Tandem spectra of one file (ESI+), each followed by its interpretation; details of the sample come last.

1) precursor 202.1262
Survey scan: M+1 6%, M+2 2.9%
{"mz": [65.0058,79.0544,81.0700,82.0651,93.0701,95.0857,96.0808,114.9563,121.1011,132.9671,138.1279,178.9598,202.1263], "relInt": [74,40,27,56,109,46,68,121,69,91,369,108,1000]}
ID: [M+H]+ of C10H19NOS, probably 9-methanesulfinylnonanenitrile, C[S+]([O-])CCCCCCCCC#N. (p = 0.78). It comes off at 13.8 min. CE 30.
Annotated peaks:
65.0058 CH5OS+ (loss of C9H15N)
79.0544 C6H7+ (loss of C4H13NOS)
81.0700 C6H9+ (loss of C4H11NOS)
82.0651 C5H8N+ (piece *CCCCC#N)
93.0701 C7H9+ (loss of C3H11NOS)
95.0857 C7H11+ (loss of C3H9NOS)
96.0808 C6H10N+ (piece *CCCCCC#N)
121.1011 C9H13+ (loss of CH7NOS)
138.1279 C9H16N+ (piece *CCCCCCCCC#N)
202.1263 precursor
Possible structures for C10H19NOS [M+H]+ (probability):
9-methanesulfinylnonanenitrile, C[S+]([O-])CCCCCCCCC#N 0.78
none of these 0.22

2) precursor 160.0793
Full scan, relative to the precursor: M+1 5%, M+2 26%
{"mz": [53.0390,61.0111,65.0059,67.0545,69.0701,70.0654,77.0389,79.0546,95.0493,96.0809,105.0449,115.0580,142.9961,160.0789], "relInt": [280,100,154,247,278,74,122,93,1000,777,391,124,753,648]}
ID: Tentatively 6-methylsulfinylhexanenitrile, C[S+]([O-])CCCCCC#N (C7H13NOS, [M+H]+). (p = 0.52). It comes off at 13.7 min. CE 30.
Annotated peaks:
53.0390 C4H5+ (loss of C3H9NOS)
61.0111 C2H5S+ (loss of C5H9NO)
65.0059 CH5OS+ (loss of C6H9N)
67.0545 C5H7+ (loss of C2H7NOS)
69.0701 C5H9+ (loss of C2H5NOS)
70.0654 C4H8N+ (loss of C3H6OS)
77.0389 C6H5+ (loss of CH9NOS)
79.0546 C6H7+ (loss of CH7NOS)
95.0493 C6H7O+ (loss of CH7NS)
96.0809 C6H10N+ (loss of CH4OS)
115.0580 C6H11S+ (loss of CH3NO)
160.0789 precursor
Possible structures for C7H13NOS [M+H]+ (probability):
6-methylsulfinylhexanenitrile, C[S+]([O-])CCCCCC#N 0.52
6-(methylthio)hexanenitrile oxide, CSCCCCCC#[N+][O-] 0.07
none of these 0.41

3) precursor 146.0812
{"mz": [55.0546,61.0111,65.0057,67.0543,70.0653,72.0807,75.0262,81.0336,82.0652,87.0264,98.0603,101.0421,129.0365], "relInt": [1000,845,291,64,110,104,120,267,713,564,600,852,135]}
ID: [M+H]+ of C6H11NO3; a weak lead is N-Isobutyrylglycine, CC(C)C(=O)NCC(=O)O or something close to it. The spectrum may be mixed. It comes off at 13.7 min. CE 30.

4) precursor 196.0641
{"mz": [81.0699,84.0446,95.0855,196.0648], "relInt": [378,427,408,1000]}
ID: [M+H]+ of C6H13NO4S, probably MES, O=S(=O)(O)CCN1CCOCC1. This scan alone may not settle the call. (p = 0.88) The spectrum may be mixed. It comes off at 13.7 min. CE 30.
Annotated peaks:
81.0699 C6H9+ (loss of H5NO4S)
84.0446 C4H6NO+ (loss of C2H8O3S)
196.0648 precursor
Possible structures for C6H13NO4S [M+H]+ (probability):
MES, O=S(=O)(O)CCN1CCOCC1 0.88
none of these 0.12

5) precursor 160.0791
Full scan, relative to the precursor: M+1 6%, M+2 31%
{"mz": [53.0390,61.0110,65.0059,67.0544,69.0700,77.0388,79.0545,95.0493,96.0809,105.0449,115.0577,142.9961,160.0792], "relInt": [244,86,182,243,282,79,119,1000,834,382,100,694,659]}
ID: Tentatively 6-methylsulfinylhexanenitrile, C[S+]([O-])CCCCCC#N (C7H13NOS, [M+H]+). (p = 0.52). It comes off at 13.8 min. CE 30.
Annotated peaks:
53.0390 C4H5+ (loss of C3H9NOS)
61.0110 C2H5S+ (loss of C5H9NO)
65.0059 CH5OS+ (loss of C6H9N)
67.0544 C5H7+ (loss of C2H7NOS)
69.0700 C5H9+ (loss of C2H5NOS)
77.0388 C6H5+ (loss of CH9NOS)
79.0545 C6H7+ (loss of CH7NOS)
95.0493 C6H7O+ (loss of CH7NS)
96.0809 C6H10N+ (loss of CH4OS)
115.0577 C6H11S+ (loss of CH3NO)
160.0792 precursor
Possible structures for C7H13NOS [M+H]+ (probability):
6-methylsulfinylhexanenitrile, C[S+]([O-])CCCCCC#N 0.52
6-(methylthio)hexanenitrile oxide, CSCCCCCC#[N+][O-] 0.07
none of these 0.41

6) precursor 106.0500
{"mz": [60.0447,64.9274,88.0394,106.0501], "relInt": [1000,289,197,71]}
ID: Tentatively SERINE, NC(CO)C(=O)O (C3H7NO3, [M+H]+). Class: Carboxylic acids and derivatives. (p = 0.62). It comes off at 13.7 min. CE 30.
Annotated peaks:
60.0447 C2H6NO+ (loss of CH2O2)
88.0394 C3H6NO2+ (loss of H2O)
106.0501 precursor
Possible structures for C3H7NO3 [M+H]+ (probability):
SERINE, NC(CO)C(=O)O 0.62
none of these 0.38

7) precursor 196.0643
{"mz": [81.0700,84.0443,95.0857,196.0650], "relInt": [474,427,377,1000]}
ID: [M+H]+ of C6H13NO4S, probably MES, O=S(=O)(O)CCN1CCOCC1. This scan alone may not settle the call. (p = 0.88) The spectrum may be mixed. It comes off at 13.7 min. CE 30.
Annotated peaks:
81.0700 C6H9+ (loss of H5NO4S)
84.0443 C4H6NO+ (loss of C2H8O3S)
196.0650 precursor
Possible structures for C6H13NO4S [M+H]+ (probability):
MES, O=S(=O)(O)CCN1CCOCC1 0.88
none of these 0.12

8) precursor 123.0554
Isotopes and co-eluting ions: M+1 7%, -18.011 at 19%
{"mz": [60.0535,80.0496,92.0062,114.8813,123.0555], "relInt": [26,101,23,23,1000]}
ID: Likely formula C6H6N2O ([M+H]+, ion C6H7N2O+). (p = 0.78). It comes off at 13.7 min. CE 30.
Annotated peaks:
80.0496 C5H6N+ (loss of HNCO)
123.0555 precursor
Possible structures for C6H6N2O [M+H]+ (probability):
Nicotinamide, NC(=O)c1cccnc1 0.41
4H-pyrrolo[1,2-e][1,2,5]oxadiazine, C1=NOc2cccn2C1 0.13
Isonicotinamide, NC(=O)c1ccncc1 0.09
none of these 0.37

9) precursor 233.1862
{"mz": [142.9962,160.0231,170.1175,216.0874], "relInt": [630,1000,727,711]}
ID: Ion formula probably C11H25N2O3+. Some main peaks are unassigned, so the spectrum may be mixed. The spectrum may be mixed. It comes off at 13.7 min. CE 30.

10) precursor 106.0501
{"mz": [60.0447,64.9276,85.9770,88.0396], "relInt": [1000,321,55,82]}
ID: Tentatively SERINE, NC(CO)C(=O)O (C3H7NO3, [M+H]+). (p = 0.62). It comes off at 13.8 min. CE 30.
Annotated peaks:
60.0447 C2H6NO+ (loss of CH2O2)
88.0396 C3H6NO2+ (loss of H2O)
Possible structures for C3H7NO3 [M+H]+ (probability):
SERINE, NC(CO)C(=O)O 0.62
none of these 0.38

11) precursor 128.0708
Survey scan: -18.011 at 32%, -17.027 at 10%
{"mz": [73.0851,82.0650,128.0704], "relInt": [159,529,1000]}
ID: Likely formula C6H9NO2 ([M+H]+, ion C6H10NO2+). This scan alone may not settle the call. (p = 0.74). It comes off at 13.7 min. CE 30.
Annotated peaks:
82.0650 C5H8N+ (loss of CH2O2)
128.0704 precursor

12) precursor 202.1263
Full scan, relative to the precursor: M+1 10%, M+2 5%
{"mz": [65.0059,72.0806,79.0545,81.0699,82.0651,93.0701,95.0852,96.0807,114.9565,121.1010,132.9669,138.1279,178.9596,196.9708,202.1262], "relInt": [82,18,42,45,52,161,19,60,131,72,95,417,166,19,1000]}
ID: [M+H]+ of C10H19NOS, probably 9-methanesulfinylnonanenitrile, C[S+]([O-])CCCCCCCCC#N. (p = 0.77). It comes off at 13.7 min. CE 30.
Annotated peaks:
65.0059 CH5OS+ (loss of C9H15N)
72.0806 C4H10N+ (loss of C6H10OS)
79.0545 C6H7+ (loss of C4H13NOS)
81.0699 C6H9+ (loss of C4H11NOS)
82.0651 C5H8N+ (piece *CCCCC#N)
93.0701 C7H9+ (loss of C3H11NOS)
95.0852 C7H11+ (loss of C3H9NOS)
96.0807 C6H10N+ (piece *CCCCCC#N)
121.1010 C9H13+ (loss of CH7NOS)
138.1279 C9H16N+ (piece *CCCCCCCCC#N)
202.1262 precursor
Possible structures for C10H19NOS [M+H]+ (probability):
9-methanesulfinylnonanenitrile, C[S+]([O-])CCCCCCCCC#N 0.77
none of these 0.23

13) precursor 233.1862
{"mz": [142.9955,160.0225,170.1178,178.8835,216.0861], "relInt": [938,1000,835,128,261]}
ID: Ion formula probably C11H25N2O3+. Some main peaks are unassigned, so the spectrum may be mixed. The spectrum may be mixed. It comes off at 13.7 min. CE 30.

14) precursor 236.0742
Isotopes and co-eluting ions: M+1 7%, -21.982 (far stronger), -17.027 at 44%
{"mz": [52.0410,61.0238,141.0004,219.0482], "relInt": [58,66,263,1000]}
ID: Tentatively Diphenylsulfone, O=S(=O)(c1ccccc1)c1ccccc1 (C12H10O2S, [M+NH4]+). (p = 0.57). It comes off at 13.7 min. CE 30.
Annotated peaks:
141.0004 C6H5O2S+ (loss of C6H9N)
219.0482 C12H11O2S+ (loss of NH3)
Possible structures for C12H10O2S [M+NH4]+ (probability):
Diphenylsulfone, O=S(=O)(c1ccccc1)c1ccccc1 0.57
none of these 0.43

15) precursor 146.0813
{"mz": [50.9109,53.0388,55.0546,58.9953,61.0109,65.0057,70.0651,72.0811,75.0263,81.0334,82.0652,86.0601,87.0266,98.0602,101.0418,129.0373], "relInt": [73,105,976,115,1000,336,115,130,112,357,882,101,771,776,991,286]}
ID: Composition C6H12NO3+; not identified further. The spectrum may be mixed. It comes off at 13.8 min. CE 30.

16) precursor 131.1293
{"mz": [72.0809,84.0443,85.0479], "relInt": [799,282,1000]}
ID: Composition C5H15N4+; not identified further. Some main peaks are unassigned, so the spectrum may be mixed. It comes off at 13.8 min. CE 30.

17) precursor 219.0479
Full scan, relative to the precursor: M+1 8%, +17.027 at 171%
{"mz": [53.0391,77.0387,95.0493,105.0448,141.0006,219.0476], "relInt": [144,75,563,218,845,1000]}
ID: [M+H]+ of C12H10O2S, probably Diphenylsulfone, O=S(=O)(c1ccccc1)c1ccccc1. (p = 0.90). It comes off at 13.7 min. CE 30.
Annotated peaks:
53.0391 C4H5+ (loss of C8H6O2S)
77.0387 C6H5+ phenyl
95.0493 C6H7O+ (loss of C6H4OS)
141.0006 C6H5O2S+ (piece *S(=O)(=O)c1ccccc1)
219.0476 precursor
Possible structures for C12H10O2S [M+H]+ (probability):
Diphenylsulfone, O=S(=O)(c1ccccc1)c1ccccc1 0.90
none of these 0.10

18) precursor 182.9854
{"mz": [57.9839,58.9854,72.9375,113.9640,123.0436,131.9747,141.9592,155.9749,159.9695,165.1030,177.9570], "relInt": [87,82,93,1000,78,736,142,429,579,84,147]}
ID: Likely inorganic or metal-containing ion. (p = 0.80). It comes off at 13.7 min. CE 30.

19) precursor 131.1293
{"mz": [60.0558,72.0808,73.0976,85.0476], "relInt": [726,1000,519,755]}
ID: [M+H]+ of C5H14N4, probably Agmatine, N=C(N)NCCCCN. (p = 0.71). It comes off at 13.7 min. CE 30.
Annotated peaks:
72.0808 C4H10N+ (piece *CCCCN)
Possible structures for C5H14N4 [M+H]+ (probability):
Agmatine, N=C(N)NCCCCN 0.71
none of these 0.29

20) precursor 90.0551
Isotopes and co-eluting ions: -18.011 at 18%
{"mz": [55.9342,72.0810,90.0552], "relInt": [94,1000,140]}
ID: Composition C3H8NO2+; not identified further. Some main peaks are unassigned, so the spectrum may be mixed. It comes off at 13.7 min. CE 30.

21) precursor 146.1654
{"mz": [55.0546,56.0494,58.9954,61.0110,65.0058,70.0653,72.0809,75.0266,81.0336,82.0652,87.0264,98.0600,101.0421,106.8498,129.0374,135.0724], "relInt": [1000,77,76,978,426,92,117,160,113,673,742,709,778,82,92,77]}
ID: [M+H]+ of C7H19N3; probably spermidine, NCCCCNCCCN or a near isomer. Some main peaks are unassigned, so the spectrum may be mixed. The spectrum may be mixed. It comes off at 13.7 min. CE 30.

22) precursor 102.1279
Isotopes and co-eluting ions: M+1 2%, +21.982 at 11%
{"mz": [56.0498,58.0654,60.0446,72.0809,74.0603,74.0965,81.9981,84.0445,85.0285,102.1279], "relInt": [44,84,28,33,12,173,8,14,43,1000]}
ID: Tentatively Triethylamine, CCN(CC)CC (C6H15N, [M+H]+). Class: Organonitrogen compounds. (p = 0.69). It comes off at 13.8 min. CE 30.
Annotated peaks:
58.0654 C3H8N+ (loss of C3H8)
72.0809 C4H10N+ (loss of C2H6)
74.0965 C4H12N+ (loss of C2H4)
102.1279 precursor
Possible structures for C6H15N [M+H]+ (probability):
Triethylamine, CCN(CC)CC 0.69
hexylamine, CCCCCCN 0.05
none of these 0.26

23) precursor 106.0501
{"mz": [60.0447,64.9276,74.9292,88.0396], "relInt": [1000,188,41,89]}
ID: Tentatively SERINE, NC(CO)C(=O)O (C3H7NO3, [M+H]+). (p = 0.62). It comes off at 13.7 min. CE 30.
Annotated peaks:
60.0447 C2H6NO+ (loss of CH2O2)
88.0396 C3H6NO2+ (loss of H2O)
Possible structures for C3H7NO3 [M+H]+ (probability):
SERINE, NC(CO)C(=O)O 0.62
none of these 0.38

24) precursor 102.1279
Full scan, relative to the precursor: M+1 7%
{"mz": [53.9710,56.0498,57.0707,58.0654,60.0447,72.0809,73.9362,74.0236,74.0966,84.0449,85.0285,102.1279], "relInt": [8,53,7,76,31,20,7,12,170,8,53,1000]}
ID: Tentatively Triethylamine, CCN(CC)CC (C6H15N, [M+H]+). (p = 0.69). It comes off at 13.7 min. CE 30.
Annotated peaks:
57.0707 C4H9+ (loss of C2H7N)
58.0654 C3H8N+ (loss of C3H8)
72.0809 C4H10N+ (loss of C2H6)
74.0966 C4H12N+ (loss of C2H4)
102.1279 precursor
Possible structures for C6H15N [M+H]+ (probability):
Triethylamine, CCN(CC)CC 0.69
hexylamine, CCCCCCN 0.05
none of these 0.26

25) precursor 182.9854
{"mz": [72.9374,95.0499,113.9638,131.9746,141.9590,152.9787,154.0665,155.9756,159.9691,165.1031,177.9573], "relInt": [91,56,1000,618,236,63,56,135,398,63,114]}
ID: Likely inorganic or metal-containing ion. (p = 0.80). It comes off at 13.7 min. CE 30.

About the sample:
Species: Arabidopsis thaliana
MS platform: Thermo Q Exactive HF hybrid Orbitrap
This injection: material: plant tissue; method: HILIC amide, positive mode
Study: Arabidopsis Nit1 knockout metabolomics
